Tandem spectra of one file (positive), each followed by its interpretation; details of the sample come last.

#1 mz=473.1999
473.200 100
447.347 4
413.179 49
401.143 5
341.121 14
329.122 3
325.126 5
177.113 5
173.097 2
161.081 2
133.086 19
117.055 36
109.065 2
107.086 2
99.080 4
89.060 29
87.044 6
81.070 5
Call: Likely formula C20H34O11 ([M+Na]+, ion C20H34NaO11+). This ion alone may not settle the call. Estimated probability 0.81. Eluted at 6.7 min.
Peak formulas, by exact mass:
  81.070: C6H9+
  87.044: C4H7O2+
  89.060: C4H9O2+
  99.080: C6H11O+
  107.086: C8H11+
  109.065: C7H9O+
  117.055: C5H9O3+
  133.086: C6H13O3+
  161.081: C7H13O4+
  173.097: C12H13O+
  177.113: C8H17O4+
  325.126: C14H22NaO7+
  329.122: C13H22NaO8+
  341.121: C14H22NaO8+
  401.143: C16H26NaO10+
  413.179: C18H30NaO9+
  473.200: C20H34NaO11+ (precursor)

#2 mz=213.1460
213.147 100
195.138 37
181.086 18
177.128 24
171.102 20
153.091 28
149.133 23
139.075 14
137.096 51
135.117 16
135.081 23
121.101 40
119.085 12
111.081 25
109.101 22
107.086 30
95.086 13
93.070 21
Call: Ion formula probably C10H22NaO3+. This ion alone may not settle the call. Eluted at 6.7 min.

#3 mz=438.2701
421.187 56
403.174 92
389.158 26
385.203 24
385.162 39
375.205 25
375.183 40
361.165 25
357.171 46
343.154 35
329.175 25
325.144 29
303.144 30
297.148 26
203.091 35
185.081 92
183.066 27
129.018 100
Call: Likely formula C20H36O9 ([M+NH4]+, ion C20H40NO9+). Some main peaks are unassigned, so the spectrum may be mixed. Eluted at 6.7 min.

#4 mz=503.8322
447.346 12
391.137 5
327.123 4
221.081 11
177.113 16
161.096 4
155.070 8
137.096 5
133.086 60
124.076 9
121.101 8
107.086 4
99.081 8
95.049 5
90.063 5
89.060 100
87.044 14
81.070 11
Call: Fragments with one fitting formula: 155.070 C8H11O3+, 133.086 C6H13O3+, 124.076 C7H10NO+, 121.101 C9H13+, 99.081 C6H11O+, 89.060 C4H9O2+, 87.044 C4H7O2+, 81.070 C6H9+. Possible markers: 133.086 (polyethylene glycol unit), 89.060 (polyethylene glycol unit). Eluted at 6.3 min.

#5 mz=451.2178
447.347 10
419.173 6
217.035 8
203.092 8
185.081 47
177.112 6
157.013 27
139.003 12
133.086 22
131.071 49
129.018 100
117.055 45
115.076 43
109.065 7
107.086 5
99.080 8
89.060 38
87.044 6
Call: Likely formula C20H34O11 ([M+H]+, ion C20H35O11+). Estimated probability 0.85. Eluted at 6.6 min.
Peak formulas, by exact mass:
  87.044: C4H7O2+
  89.060: C4H9O2+
  99.080: C6H11O+
  107.086: C8H11+
  109.065: C7H9O+
  115.076: C6H11O2+
  117.055: C5H9O3+
  129.018: C5H5O4+
  131.071: C6H11O3+
  133.086: C6H13O3+
  157.013: C6H5O5+
  177.112: C8H17O4+
  185.081: C9H13O4+
  203.092: C9H15O5+
  217.035: C8H9O7+

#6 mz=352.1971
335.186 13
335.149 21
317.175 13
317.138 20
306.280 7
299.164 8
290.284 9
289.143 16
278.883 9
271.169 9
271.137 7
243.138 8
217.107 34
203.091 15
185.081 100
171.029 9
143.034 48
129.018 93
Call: Likely formula C15H26O8 ([M+NH4]+, ion C15H30NO8+). A better scan would help confirm this. Estimated probability 0.93. Eluted at 6.7 min.
Peak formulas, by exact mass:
  129.018: C5H5O4+
  143.034: C6H7O4+
  171.029: C7H7O5+
  185.081: C9H13O4+
  203.091: C9H15O5+
  217.107: C10H17O5+

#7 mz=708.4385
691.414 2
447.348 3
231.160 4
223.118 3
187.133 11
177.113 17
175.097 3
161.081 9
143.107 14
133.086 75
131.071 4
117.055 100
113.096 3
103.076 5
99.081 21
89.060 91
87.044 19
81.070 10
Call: Ion formula probably C31H66NO16+. Estimated probability 0.77. Eluted at 6.4 min.
Peak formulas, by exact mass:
  81.070: C6H9+
  87.044: C4H7O2+
  89.060: C4H9O2+
  99.081: C6H11O+
  103.076: C5H11O2+
  117.055: C5H9O3+
  133.086: C6H13O3+
  143.107: C8H15O2+
  161.081: C7H13O4+
  177.113: C8H17O4+
  187.133: C10H19O3+
  231.160: C12H23O4+

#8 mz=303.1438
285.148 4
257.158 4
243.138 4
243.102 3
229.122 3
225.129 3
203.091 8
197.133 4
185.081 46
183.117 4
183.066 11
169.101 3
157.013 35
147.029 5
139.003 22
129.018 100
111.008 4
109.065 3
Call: Likely formula C14H22O7 ([M+H]+, ion C14H23O7+). Class: Carboxylic acids and derivatives. Estimated probability 0.87. Eluted at 6.6 min.
Peak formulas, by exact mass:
  111.008: C5H3O3+
  129.018: C5H5O4+
  147.029: C5H7O5+
  157.013: C6H5O5+
  183.066: C9H11O4+
  185.081: C9H13O4+
  203.091: C9H15O5+

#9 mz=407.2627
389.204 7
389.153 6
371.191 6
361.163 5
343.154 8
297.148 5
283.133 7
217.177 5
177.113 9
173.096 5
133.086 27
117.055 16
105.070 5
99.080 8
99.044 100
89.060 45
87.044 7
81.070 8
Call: Fragments with one fitting formula: 133.086 C6H13O3+, 117.055 C5H9O3+, 105.070 C8H9+, 99.080 C6H11O+, 99.044 C5H7O2+, 89.060 C4H9O2+, 87.044 C4H7O2+, 81.070 C6H9+. Possible markers: 133.086 (polyethylene glycol unit), 89.060 (polyethylene glycol unit). Eluted at 6.1 min.

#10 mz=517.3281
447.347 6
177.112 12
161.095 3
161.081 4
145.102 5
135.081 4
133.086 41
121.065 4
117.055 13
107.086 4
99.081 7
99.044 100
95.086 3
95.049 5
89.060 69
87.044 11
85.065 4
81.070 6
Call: Fragments with one fitting formula: 133.086 C6H13O3+, 117.055 C5H9O3+, 99.081 C6H11O+, 99.044 C5H7O2+, 95.049 C6H7O+, 89.060 C4H9O2+, 87.044 C4H7O2+, 81.070 C6H9+. Possible markers: 133.086 (polyethylene glycol unit), 89.060 (polyethylene glycol unit). Eluted at 6.5 min.

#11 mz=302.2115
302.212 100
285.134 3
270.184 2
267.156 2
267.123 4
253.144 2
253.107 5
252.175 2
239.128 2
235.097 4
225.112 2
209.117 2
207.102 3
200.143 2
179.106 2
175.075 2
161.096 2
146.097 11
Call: Mass differences fit CH4O to 270.184. Fragments with one fitting formula: 146.097 C10H12N+. Eluted at 6.5 min.

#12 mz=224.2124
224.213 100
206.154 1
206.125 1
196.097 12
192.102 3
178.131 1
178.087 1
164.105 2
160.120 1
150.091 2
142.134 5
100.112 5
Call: Fragments with one fitting formula: 142.134 C7H16N3+, 100.112 C6H14N+. Eluted at 6.4 min.

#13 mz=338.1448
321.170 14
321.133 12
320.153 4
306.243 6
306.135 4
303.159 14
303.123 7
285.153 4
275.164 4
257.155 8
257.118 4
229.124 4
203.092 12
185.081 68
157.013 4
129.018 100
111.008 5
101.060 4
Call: Ion formula probably C13H24NO9+. A better scan would help confirm this. Estimated probability 0.73. Eluted at 6.2 min.
Peak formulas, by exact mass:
  111.008: C5H3O3+
  129.018: C5H5O4+
  157.013: C6H5O5+
  185.081: C9H13O4+
  203.092: C9H15O5+

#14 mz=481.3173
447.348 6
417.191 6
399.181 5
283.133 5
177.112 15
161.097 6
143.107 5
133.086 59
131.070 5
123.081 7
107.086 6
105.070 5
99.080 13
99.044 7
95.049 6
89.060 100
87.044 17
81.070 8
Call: Candidate ion formulas, none certain: C27H45O7+ (score 0.66, explains 85%). Assuming C27H45O7+: fragment formulas: 161.097 C11H13O+, 143.107 C8H15O2+, 131.070 C6H11O3+, 123.081 C8H11O+, 107.086 C8H11+, 105.070 C8H9+, 99.080 C6H11O+, 99.044 C5H7O2+, 95.049 C6H7O+, 87.044 C4H7O2+, 81.070 C6H9+. Eluted at 6.1 min.

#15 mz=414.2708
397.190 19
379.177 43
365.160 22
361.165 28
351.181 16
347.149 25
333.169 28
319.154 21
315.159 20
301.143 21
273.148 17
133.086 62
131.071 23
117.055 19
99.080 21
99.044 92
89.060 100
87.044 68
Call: Ion formula probably C18H40NO9+. Estimated probability 0.67. Eluted at 6.7 min.
Peak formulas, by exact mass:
  87.044: C4H7O2+
  89.060: C4H9O2+
  99.044: C5H7O2+
  99.080: C6H11O+
  117.055: C5H9O3+
  131.071: C6H11O3+
  133.086: C6H13O3+

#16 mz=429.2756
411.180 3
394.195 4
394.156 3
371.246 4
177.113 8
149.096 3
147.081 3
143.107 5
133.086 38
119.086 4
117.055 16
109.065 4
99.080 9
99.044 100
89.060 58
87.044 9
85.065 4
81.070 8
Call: Fragments with one fitting formula: 133.086 C6H13O3+, 117.055 C5H9O3+, 99.080 C6H11O+, 99.044 C5H7O2+, 89.060 C4H9O2+, 87.044 C4H7O2+, 81.070 C6H9+. Possible markers: 133.086 (polyethylene glycol unit), 89.060 (polyethylene glycol unit). Eluted at 6.2 min.

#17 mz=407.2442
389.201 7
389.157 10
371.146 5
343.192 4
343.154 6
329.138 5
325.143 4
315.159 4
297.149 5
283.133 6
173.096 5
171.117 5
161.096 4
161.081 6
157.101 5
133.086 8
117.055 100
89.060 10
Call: Fragments with one fitting formula: 161.081 C7H13O4+, 133.086 C6H13O3+, 117.055 C5H9O3+, 89.060 C4H9O2+. Candidate ion formulas, none certain: C23H35O6+ (score 0.18, explains 53%). Eluted at 6.3 min.

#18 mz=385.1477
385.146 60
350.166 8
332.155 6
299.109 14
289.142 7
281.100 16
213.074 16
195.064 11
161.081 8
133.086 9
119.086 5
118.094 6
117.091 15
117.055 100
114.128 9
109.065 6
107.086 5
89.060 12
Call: Tentatively CC(O)CC(=O)OC(C)CC(=O)OC(C)CC(=O)OC(C)CC(=O)O (C16H26O9, [M+Na]+). Estimated probability 0.51. Eluted at 6.2 min.
Possible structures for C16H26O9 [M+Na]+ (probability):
  CC(O)CC(=O)OC(C)CC(=O)OC(C)CC(=O)OC(C)CC(=O)O (0.51)
  none of these (0.49)
Peak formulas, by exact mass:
  89.060: C4H9O2+
  107.086: C8H11+
  109.065: C7H9O+
  117.055: C5H9O3+
  117.091: C6H13O2+
  119.086: C9H11+
  133.086: C6H13O3+
  161.081: C7H13O4+
  195.064: C8H12NaO4+
  213.074: C8H14NaO5+
  281.100: C12H18NaO6+
  289.142: C15H22NaO4+
  299.109: C12H20NaO7+
  385.146: C16H26NaO9+ (precursor)

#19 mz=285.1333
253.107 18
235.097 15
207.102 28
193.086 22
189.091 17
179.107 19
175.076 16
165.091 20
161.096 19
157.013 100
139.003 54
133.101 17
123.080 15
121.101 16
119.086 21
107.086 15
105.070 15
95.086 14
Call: Mass differences fit CH4O to 253.107, C6H10O5 to 123.080, C6H12O6 to 105.070. Candidate ion formulas, none certain: C14H21O6+ (score 0.84, explains 96%). Top candidate: [M+H]+ of C14H20O6. Assuming C14H21O6+: fragment formulas: 253.107 C13H17O5+, 235.097 C13H15O4+, 207.102 C12H15O3+, 193.086 C11H13O3+, 189.091 C12H13O2+, 179.107 C11H15O2+, 175.076 C11H11O2+, 165.091 C10H13O2+, 161.096 C11H13O+, 157.013 C6H5O5+, 133.101 C10H13+, 123.080 C8H11O+, 121.101 C9H13+, 119.086 C9H11+, 107.086 C8H11+, 105.070 C8H9+, 95.086 C7H11+. Eluted at 6.3 min.

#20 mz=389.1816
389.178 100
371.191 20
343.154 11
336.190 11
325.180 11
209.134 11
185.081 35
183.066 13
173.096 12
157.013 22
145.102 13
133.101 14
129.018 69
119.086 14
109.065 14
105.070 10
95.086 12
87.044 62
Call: Candidate ion formulas, none certain: C18H29O9+ (score 0.71, explains 78%). Top candidate: [M+H]+ of C18H28O9. Assuming C18H29O9+: assigned ions: 209.134 C16H17+, 185.081 C9H13O4+, 183.066 C9H11O4+, 173.096 C12H13O+, 157.013 C6H5O5+, 145.102 C11H13+, 133.101 C10H13+, 129.018 C5H5O4+, 119.086 C9H11+, 109.065 C7H9O+, 105.070 C8H9+, 95.086 C7H11+, 87.044 C4H7O2+. Eluted at 6.6 min.

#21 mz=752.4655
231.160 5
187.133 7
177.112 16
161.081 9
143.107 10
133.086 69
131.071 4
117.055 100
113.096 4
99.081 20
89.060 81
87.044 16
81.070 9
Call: Ion formula probably C33H70NO17+. Estimated probability 0.67. Eluted at 6.5 min.
Peak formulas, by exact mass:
  81.070: C6H9+
  87.044: C4H7O2+
  89.060: C4H9O2+
  99.081: C6H11O+
  117.055: C5H9O3+
  131.071: C6H11O3+
  133.086: C6H13O3+
  143.107: C8H15O2+
  161.081: C7H13O4+
  177.112: C8H17O4+
  187.133: C10H19O3+
  231.160: C12H23O4+

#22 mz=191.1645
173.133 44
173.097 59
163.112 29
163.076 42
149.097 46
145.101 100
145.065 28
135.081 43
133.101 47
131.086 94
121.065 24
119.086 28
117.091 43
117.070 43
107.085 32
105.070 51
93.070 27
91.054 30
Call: Likely formula C10H22O3 ([M+H]+, ion C10H23O3+). Some main peaks are unassigned, so the spectrum may be mixed. Eluted at 6.8 min.

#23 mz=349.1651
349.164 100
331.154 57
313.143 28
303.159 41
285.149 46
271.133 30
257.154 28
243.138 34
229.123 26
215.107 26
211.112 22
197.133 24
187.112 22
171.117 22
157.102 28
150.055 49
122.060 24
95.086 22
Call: Likely formula C19H24O6 ([M+H]+, ion C19H25O6+). Estimated probability 0.79. Eluted at 6.2 min.
Peak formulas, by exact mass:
  95.086: C7H11+
  157.102: C12H13+
  171.117: C13H15+
  187.112: C13H15O+
  197.133: C15H17+
  211.112: C15H15O+
  215.107: C14H15O2+
  229.123: C15H17O2+
  243.138: C16H19O2+
  257.154: C17H21O2+
  271.133: C17H19O3+
  285.149: C18H21O3+
  303.159: C18H23O4+
  313.143: C19H21O4+
  331.154: C19H23O5+
  349.164: C19H25O6+ (precursor)

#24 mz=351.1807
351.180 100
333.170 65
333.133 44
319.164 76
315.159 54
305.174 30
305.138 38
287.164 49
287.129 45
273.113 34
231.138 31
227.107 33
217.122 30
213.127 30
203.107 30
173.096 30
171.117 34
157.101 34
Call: Likely formula C19H26O6 ([M+H]+, ion C19H27O6+). Estimated probability 0.87. Eluted at 6.2 min.
Peak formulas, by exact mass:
  157.101: C12H13+
  171.117: C13H15+
  173.096: C12H13O+
  203.107: C13H15O2+
  213.127: C15H17O+
  217.122: C14H17O2+
  231.138: C15H19O2+
  273.113: C16H17O4+
  287.129: C17H19O4+
  287.164: C18H23O3+
  305.138: C17H21O5+
  305.174: C18H25O4+
  315.159: C19H23O4+
  333.170: C19H25O5+
  351.180: C19H27O6+ (precursor)

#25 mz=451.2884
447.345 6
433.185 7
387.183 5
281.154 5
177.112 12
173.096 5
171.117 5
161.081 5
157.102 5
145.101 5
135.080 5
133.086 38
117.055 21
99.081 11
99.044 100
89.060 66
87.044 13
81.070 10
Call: Fragments with one fitting formula: 161.081 C7H13O4+, 133.086 C6H13O3+, 117.055 C5H9O3+, 99.081 C6H11O+, 99.044 C5H7O2+, 89.060 C4H9O2+, 87.044 C4H7O2+, 81.070 C6H9+. Possible markers: 133.086 (polyethylene glycol unit), 89.060 (polyethylene glycol unit). Eluted at 6.2 min.

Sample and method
Study organism: Coral reef
Study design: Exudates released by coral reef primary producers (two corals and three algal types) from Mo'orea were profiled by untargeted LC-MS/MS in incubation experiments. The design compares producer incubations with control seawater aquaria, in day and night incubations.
Setting: coral reef, Mo'orea (mesocosm incubation)
Material: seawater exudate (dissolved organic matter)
Data set: IIN - Coral Reef Metabolites Moorea
